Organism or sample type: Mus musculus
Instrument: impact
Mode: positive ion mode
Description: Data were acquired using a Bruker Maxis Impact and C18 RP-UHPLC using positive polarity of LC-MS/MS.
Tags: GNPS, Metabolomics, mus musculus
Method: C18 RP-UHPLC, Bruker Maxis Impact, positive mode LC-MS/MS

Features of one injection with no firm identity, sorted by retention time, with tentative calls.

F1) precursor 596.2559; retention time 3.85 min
126.019, 0.18 "C2H8NO3S+"
145.099, 0.02
147.114, 0.02
159.114, 0.04
185.129, 0.03
199.146, 0.06 "C15H19+"
208.061, 0.12 "C7H14NO4S+"
209.130, 0.07 "C16H17+"
211.147, 0.02
213.162, 0.07 "C16H21+"
225.163, 0.02
227.141, 0.13 "C16H19O+"
227.178, 0.05 "C17H23+"
229.155, 0.04
241.193, 0.04 "C18H25+"
295.237, 0.02
309.255, 0.02
319.240, 0.16
320.245, 0.05
337.251, 0.49
338.254, 0.13
352.157, 0.03
462.266, 1.00
463.269, 0.29
464.268, 0.08
480.276, 0.07
554.245, 0.02
572.254, 0.06
What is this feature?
Tentatively 3-Sulfocholyltaurine, CC(CCC(=O)NCCS(=O)(=O)O)C1CCC2C3C(O)CC4CC(OS(=O)(=O)O)CCC4(C)C3CC(O)C12C or a related isomer (C26H45NO10S2, [M+H]+). Class: Steroids and steroid derivatives.
Possible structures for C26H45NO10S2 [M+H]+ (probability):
- 3-Sulfocholyltaurine, CC(CCC(=O)NCCS(=O)(=O)O)C1CCC2C3C(O)CC4CC(OS(=O)(=O)O)CCC4(C)C3CC(O)C12C (40%)
- CC(CCC(=O)NCCS(=O)(=O)O)C1CCC2C3C(OS(=O)(=O)O)CC4CC(O)CCC4(C)C3CC(O)C12C (13%)
- CC(CCC(=O)NCCS(=O)(=O)O)C1CCC2C3C(OS(=O)(=O)O)C(O)C4CC(O)CCC4(C)C3CCC12C (6%)
- none of these (41%)

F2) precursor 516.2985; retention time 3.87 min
110.069, 0.16
120.078, 0.24
126.020, 0.58 "C2H8NO3S+"
136.074, 0.29
145.100, 0.13 "C11H13+"
159.114, 0.20 "C12H15+"
173.129, 0.12 "C13H17+"
199.147, 0.17 "C15H19+"
208.061, 0.22 "C7H14NO4S+"
209.128, 0.15 "C16H17+"
211.144, 0.17 "C16H19+"
213.161, 0.22 "C16H21+"
215.138, 0.82
227.144, 0.23 "C13H23OS+"
227.174, 0.10
229.153, 0.11
235.116, 0.16 "C10H19O6+"
237.122, 0.42
272.174, 0.16
319.239, 0.29
335.235, 0.10
337.251, 0.62
338.256, 0.23
355.260, 0.16
460.251, 0.09
462.265, 1.00 "C26H40NO4S+"
463.269, 0.25
480.275, 0.13 "C26H42NO5S+"
Best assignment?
Ion C26H46NO7S+, likely [M+H]+ of C26H45NO7S; structure open. Class: Steroids and steroid derivatives.
Possible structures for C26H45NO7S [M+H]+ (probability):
- CC(CCC(=O)NCCS(=O)(=O)O)C1CCC2C3(O)CCC4CC(O)CCC4(C)C3CC(O)C12C (7%)
- taurohyocholic acid, CC(CCC(=O)NCCS(=O)(=O)O)C1CCC2C3C(O)C(O)C4CC(O)CCC4(C)C3CCC12C (5%)
- none of these (88%)

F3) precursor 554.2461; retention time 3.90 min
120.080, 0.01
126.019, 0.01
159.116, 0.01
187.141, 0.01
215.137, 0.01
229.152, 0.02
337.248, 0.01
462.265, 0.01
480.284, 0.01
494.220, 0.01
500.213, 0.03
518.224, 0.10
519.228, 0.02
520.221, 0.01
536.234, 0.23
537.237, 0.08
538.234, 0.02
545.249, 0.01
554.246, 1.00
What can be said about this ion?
Precursor loses 3 H2O to 500.213. Tentative formulas, best first: C27H37N3NaO8+ 0.50; C29H36N3O8+ 0.19. Top candidate: [M+Na]+ of C27H37N3O8.

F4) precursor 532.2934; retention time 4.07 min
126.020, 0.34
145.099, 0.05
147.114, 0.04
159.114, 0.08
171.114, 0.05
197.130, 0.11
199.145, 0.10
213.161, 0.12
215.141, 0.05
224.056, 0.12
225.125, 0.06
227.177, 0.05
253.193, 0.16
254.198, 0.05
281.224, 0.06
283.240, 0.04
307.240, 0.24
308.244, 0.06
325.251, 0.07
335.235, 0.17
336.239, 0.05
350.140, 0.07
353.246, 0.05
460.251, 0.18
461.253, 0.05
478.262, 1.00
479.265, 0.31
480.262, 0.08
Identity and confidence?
Ion C26H46NO8S+, likely [M+H]+ of C26H45NO8S; structure open.

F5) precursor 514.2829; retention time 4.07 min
126.019, 1.00 "C2H8NO3S+"
145.098, 0.10
157.099, 0.09 "C12H13+"
159.114, 0.13 "C12H15+"
161.130, 0.09 "C12H17+"
197.130, 0.14 "C15H17+"
199.146, 0.20 "C15H19+"
208.061, 0.17 "C7H14NO4S+"
211.144, 0.09 "C16H19+"
213.162, 0.13 "C16H21+"
225.161, 0.09 "C17H21+"
227.141, 0.20 "C16H19O+"
253.157, 0.09 "C18H21O+"
253.193, 0.13 "C19H25+"
307.240, 0.27
317.224, 0.23
325.251, 0.12
335.235, 0.95
336.239, 0.24
353.246, 0.58
354.249, 0.20
371.256, 0.15
460.251, 0.47
461.253, 0.15
478.262, 0.81
479.265, 0.25
480.263, 0.08
496.273, 0.17
What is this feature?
[M+H]+ of C26H43NO7S; best candidate, uncertain: 7-oxo-taurodeoxycholate, CC(CCC(=O)NCCS(=O)(=O)O)C1CCC2C3C(=O)CC4CC(O)CCC4(C)C3CC(O)C12C. Class: Steroids and steroid derivatives.
Possible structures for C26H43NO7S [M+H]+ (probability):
- 7-oxo-taurodeoxycholate, CC(CCC(=O)NCCS(=O)(=O)O)C1CCC2C3C(=O)CC4CC(O)CCC4(C)C3CC(O)C12C (69%)
- none of these (31%)

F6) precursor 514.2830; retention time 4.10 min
126.019, 1.00 "C2H8NO3S+"
159.089, 0.14
159.115, 0.17 "C12H15+"
171.115, 0.10 "C13H15+"
173.129, 0.12 "C13H17+"
197.130, 0.19 "C15H17+"
199.146, 0.22 "C15H19+"
208.063, 0.14 "C7H14NO4S+"
211.145, 0.10 "C16H19+"
213.162, 0.19 "C16H21+"
224.057, 0.10 "C7H14NO5S+"
243.136, 0.10 "C16H19O2+"
253.192, 0.21 "C19H25+"
307.239, 0.38
308.243, 0.12
317.226, 0.13 "C21H33S+"
325.252, 0.12 "C20H37OS+"
335.235, 0.63
336.238, 0.18
353.245, 0.54
354.250, 0.14
371.256, 0.11
460.251, 0.33
461.255, 0.12
478.261, 0.91
479.264, 0.30
480.269, 0.10
496.269, 0.14 "C26H42NO6S+"
What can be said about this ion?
[M+H]+ of C26H43NO7S; best candidate, uncertain: 7-oxo-taurodeoxycholate, CC(CCC(=O)NCCS(=O)(=O)O)C1CCC2C3C(=O)CC4CC(O)CCC4(C)C3CC(O)C12C. Class: Steroids and steroid derivatives.
Possible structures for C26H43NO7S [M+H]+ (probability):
- 7-oxo-taurodeoxycholate, CC(CCC(=O)NCCS(=O)(=O)O)C1CCC2C3C(=O)CC4CC(O)CCC4(C)C3CC(O)C12C (66%)
- none of these (34%)

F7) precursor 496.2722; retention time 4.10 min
105.068, 0.11 "C8H9+"
119.082, 0.12
120.079, 0.21
126.020, 0.69 "C2H8NO3S+"
145.098, 0.18 "C11H13+"
159.114, 0.24 "C12H15+"
161.131, 0.11 "C12H17+"
171.113, 0.19
173.131, 0.10 "C13H17+"
197.130, 0.27 "C15H17+"
199.144, 0.27
208.065, 0.11
211.141, 0.11
213.162, 0.28 "C16H21+"
224.056, 0.14 "C7H14NO5S+"
227.143, 0.13 "C13H23OS+"
253.192, 0.21 "C19H25+"
307.242, 0.27
325.252, 0.10 "C20H37OS+"
335.233, 0.23 "C24H31O+"
337.250, 0.14
353.243, 0.15 "C24H33O2+"
460.253, 0.17
461.256, 0.12
462.265, 0.19
478.261, 1.00
479.268, 0.23
480.266, 0.12
What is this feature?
Ion C26H42NO6S+, likely [M+H]+ of C26H41NO6S; structure open. Class: Steroids and steroid derivatives. A better scan would help confirm this.
Possible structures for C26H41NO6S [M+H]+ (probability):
- CC(CCC(=O)NCCS(=O)(=O)O)C1CCC2C3C(O)CC4=CC(=O)CCC4(C)C3CCC12C (16%)
- CC(CCC(=O)NCCS(=O)(=O)O)C1CCC2C3CCC4CC(=O)CCC4(C)C3=CC(O)C12C (in silico) (4%)
- none of these (80%)

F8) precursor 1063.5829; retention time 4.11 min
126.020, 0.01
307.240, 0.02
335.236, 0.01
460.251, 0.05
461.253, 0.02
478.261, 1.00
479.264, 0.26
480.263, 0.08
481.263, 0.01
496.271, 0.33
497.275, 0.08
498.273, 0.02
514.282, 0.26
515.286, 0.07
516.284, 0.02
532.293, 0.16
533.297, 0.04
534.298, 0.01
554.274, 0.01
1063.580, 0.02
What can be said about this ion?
Ion C52H91N2O16S2+, likely [2M+H]+ of C26H45NO8S; structure open. Class: Steroids and steroid derivatives. Another ion of the same compound would help confirm this.
